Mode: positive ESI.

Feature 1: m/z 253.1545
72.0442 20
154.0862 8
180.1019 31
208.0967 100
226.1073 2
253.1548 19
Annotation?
Likely formula C13H20N2O3 ([M+H]+, ion C13H21N2O3+). Confidence 0.76. Eluted at 3.8 min.
Chance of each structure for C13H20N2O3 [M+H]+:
  COc1ccc(OC(=O)N(C)C)c(CN(C)C)c1, p=6%
  COc1ccc(CN(C)C)c(OC(=O)N(C)C)c1, p=4%
  other, p=90%
Fragment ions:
  253.1548: C13H21N2O3+ precursor
  208.0967: C11H14NO3+
  180.1019: C10H14NO2+
  154.0862: C8H12NO2+
  72.0442: C3H6NO+

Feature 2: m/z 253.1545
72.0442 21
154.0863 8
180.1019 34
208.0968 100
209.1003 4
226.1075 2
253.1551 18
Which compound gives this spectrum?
Likely formula C13H20N2O3 ([M+H]+, ion C13H21N2O3+). Confidence 0.76. Eluted at 4.0 min.
Chance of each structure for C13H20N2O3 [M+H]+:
  COc1ccc(OC(=O)N(C)C)c(CN(C)C)c1, p=6%
  COc1ccc(CN(C)C)c(OC(=O)N(C)C)c1, p=4%
  other, p=90%
Fragment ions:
  253.1551: C13H21N2O3+ precursor
  208.0968: C11H14NO3+
  180.1019: C10H14NO2+
  154.0863: C8H12NO2+
  72.0442: C3H6NO+

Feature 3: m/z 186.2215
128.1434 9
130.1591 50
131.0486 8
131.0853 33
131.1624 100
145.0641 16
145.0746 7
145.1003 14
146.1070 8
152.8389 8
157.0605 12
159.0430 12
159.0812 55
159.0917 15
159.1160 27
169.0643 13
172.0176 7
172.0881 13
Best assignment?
Composition C12H28N+; not identified further. Much of the strong signal is not assigned to this ion. Eluted at 4.0 min.

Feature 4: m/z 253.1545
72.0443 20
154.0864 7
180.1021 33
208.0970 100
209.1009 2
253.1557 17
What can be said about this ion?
Likely formula C13H20N2O3 ([M+H]+, ion C13H21N2O3+). Confidence 0.76. Eluted at 4.0 min.
Chance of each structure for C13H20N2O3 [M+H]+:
  COc1ccc(OC(=O)N(C)C)c(CN(C)C)c1, p=6%
  COc1ccc(CN(C)C)c(OC(=O)N(C)C)c1, p=4%
  other, p=90%
Fragment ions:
  253.1557: C13H21N2O3+ precursor
  208.0970: C11H14NO3+
  180.1021: C10H14NO2+
  154.0864: C8H12NO2+
  72.0443: C3H6NO+

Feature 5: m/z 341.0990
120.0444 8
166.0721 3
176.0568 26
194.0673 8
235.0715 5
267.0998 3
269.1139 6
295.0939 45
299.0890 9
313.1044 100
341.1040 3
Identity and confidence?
[M+H]+ of C15H12N6O4; best candidate, uncertain: Nc1nc2ncc(CN(C=O)c3ccc(C(=O)O)cc3)nc2c(=O)[nH]1. Confidence 0.56. Eluted at 4.0 min.
Chance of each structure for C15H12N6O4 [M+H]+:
  Nc1nc2ncc(CN(C=O)c3ccc(C(=O)O)cc3)nc2c(=O)[nH]1, p=56%
  Nc1nc2ncc(CNc3ccc(C(=O)C(=O)O)cc3)nc2c(=O)[nH]1, p=5%
  other, p=39%
Fragment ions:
  313.1044: C14H13N6O3+
  299.0890: C13H11N6O3+
  295.0939: C14H11N6O2+
  269.1139: C13H13N6O+
  235.0715: C11H11N2O4+
  194.0673: C7H8N5O2+
  176.0568: C7H6N5O+
  120.0444: C7H6NO+

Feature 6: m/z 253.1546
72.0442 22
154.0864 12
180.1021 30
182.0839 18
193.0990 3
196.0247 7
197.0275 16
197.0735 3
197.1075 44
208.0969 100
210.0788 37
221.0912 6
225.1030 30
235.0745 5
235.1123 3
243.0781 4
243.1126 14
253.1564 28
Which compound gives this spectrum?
Likely formula C13H20N2O3 ([M+H]+, ion C13H21N2O3+). This scan alone may not settle the call. Confidence 0.71. Eluted at 4.1 min.
Fragment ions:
  253.1564: C13H21N2O3+ precursor
  208.0969: C11H14NO3+
  180.1021: C10H14NO2+
  154.0864: C8H12NO2+
  72.0442: C3H6NO+

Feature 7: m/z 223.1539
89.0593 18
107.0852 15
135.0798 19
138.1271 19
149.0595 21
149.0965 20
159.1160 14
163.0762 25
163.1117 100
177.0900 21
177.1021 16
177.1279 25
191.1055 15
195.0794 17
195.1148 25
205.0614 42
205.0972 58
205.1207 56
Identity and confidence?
Best ion formula, uncertain: C10H23O5+. This spectrum alone may not be enough to confirm it. Eluted at 4.1 min.

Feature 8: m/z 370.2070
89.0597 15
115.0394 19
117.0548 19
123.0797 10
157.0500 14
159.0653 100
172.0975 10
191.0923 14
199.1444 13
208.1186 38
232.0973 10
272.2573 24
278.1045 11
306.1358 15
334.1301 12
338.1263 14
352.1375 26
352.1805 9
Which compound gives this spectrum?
Fragments with one fitting formula: 159.0653 C7H11O4+, 117.0548 C5H9O3+, 115.0394 C5H7O3+, 89.0597 C4H9O2+. No formula scored well. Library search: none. Eluted at 4.2 min.

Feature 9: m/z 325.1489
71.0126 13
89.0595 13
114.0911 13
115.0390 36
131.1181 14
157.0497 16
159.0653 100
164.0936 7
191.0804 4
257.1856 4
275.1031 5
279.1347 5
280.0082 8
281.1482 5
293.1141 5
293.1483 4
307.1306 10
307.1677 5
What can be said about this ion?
Likely formula C13H24O9 ([M+H]+, ion C13H25O9+). Confidence 0.76. Eluted at 4.3 min.
Fragment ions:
  159.0653: C7H11O4+
  157.0497: C7H9O4+
  115.0390: C5H7O3+
  89.0595: C4H9O2+
  71.0126: C3H3O2+

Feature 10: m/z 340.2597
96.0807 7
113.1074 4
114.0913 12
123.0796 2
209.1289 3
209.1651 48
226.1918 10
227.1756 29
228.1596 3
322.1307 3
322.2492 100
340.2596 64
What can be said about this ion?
Likely O=C1CCCCCNC(=O)CCCCCNC(=O)CCCCCN1 (C18H33N3O3, [M+H]+). Confidence 0.73. Eluted at 4.3 min.
Chance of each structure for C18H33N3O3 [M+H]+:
  O=C1CCCCCNC(=O)CCCCCNC(=O)CCCCCN1, p=73%
  other, p=27%
Fragment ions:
  340.2596: C18H34N3O3+ precursor
  322.2492: C18H32N3O2+
  227.1756: C12H23N2O2+
  226.1918: C12H24N3O+
  209.1651: C12H21N2O+
  114.0913: C6H12NO+
  96.0807: C6H10N+

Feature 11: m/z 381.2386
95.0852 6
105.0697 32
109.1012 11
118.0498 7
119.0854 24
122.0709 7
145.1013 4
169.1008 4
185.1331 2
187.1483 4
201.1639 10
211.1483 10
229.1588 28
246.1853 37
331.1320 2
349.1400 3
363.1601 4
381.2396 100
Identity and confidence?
Fragments with one fitting formula: 169.1008 C13H13+, 145.1013 C11H13+, 122.0709 C6H8N3+, 119.0854 C9H11+, 118.0498 C4H8NO3+, 109.1012 C8H13+, 105.0697 C8H9+, 95.0852 C7H11+. Formula candidates: C20H33N2O5+ (72% of fragment height). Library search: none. Eluted at 4.3 min.

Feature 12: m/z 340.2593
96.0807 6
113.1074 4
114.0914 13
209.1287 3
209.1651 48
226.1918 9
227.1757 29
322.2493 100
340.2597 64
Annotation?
Likely O=C1CCCCCNC(=O)CCCCCNC(=O)CCCCCN1 (C18H33N3O3, [M+H]+). Confidence 0.73. Eluted at 4.3 min.
Chance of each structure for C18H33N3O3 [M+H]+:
  O=C1CCCCCNC(=O)CCCCCNC(=O)CCCCCN1, p=73%
  other, p=27%
Fragment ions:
  340.2597: C18H34N3O3+ precursor
  322.2493: C18H32N3O2+
  227.1757: C12H23N2O2+
  226.1918: C12H24N3O+
  209.1651: C12H21N2O+
  114.0914: C6H12NO+
  96.0807: C6H10N+

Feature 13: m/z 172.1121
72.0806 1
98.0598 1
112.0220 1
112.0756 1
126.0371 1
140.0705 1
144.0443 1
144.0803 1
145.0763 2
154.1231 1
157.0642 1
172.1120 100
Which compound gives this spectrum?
Mass differences fit C2H4 to 144.0803. Fragments with one fitting formula: 144.0803 C10H10N+. No formula scored well. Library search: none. Eluted at 4.3 min.

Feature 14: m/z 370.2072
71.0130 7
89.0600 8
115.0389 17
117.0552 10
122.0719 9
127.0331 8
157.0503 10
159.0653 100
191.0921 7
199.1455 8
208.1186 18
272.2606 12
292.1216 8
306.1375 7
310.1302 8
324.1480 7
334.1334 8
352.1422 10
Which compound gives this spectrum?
Fragments with one fitting formula: 159.0653 C7H11O4+, 115.0389 C5H7O3+, 89.0600 C4H9O2+, 71.0130 C3H3O2+. Formula candidates: C15H32NO9+ (29% of fragment height). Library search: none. Eluted at 4.4 min.

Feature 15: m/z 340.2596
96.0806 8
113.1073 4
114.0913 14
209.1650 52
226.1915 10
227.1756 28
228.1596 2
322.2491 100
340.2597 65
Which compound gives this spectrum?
Likely O=C1CCCCCNC(=O)CCCCCNC(=O)CCCCCN1 (C18H33N3O3, [M+H]+). Likely class: Lactams. Confidence 0.74. Eluted at 4.4 min.
Chance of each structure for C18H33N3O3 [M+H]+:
  O=C1CCCCCNC(=O)CCCCCNC(=O)CCCCCN1, p=74%
  other, p=26%
Fragment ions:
  340.2597: C18H34N3O3+ precursor
  322.2491: C18H32N3O2+
  227.1756: C12H23N2O2+
  226.1915: C12H24N3O+
  209.1650: C12H21N2O+
  114.0913: C6H12NO+
  96.0806: C6H10N+

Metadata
Source given for the study: environmental samples
Acquired on: Q Exactive
Preparation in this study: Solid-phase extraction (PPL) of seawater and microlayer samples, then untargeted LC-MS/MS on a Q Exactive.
Extract: solid-phase extraction (PPL)
Material: total organic matter
Setting: seaspray mesocosm
Dataset: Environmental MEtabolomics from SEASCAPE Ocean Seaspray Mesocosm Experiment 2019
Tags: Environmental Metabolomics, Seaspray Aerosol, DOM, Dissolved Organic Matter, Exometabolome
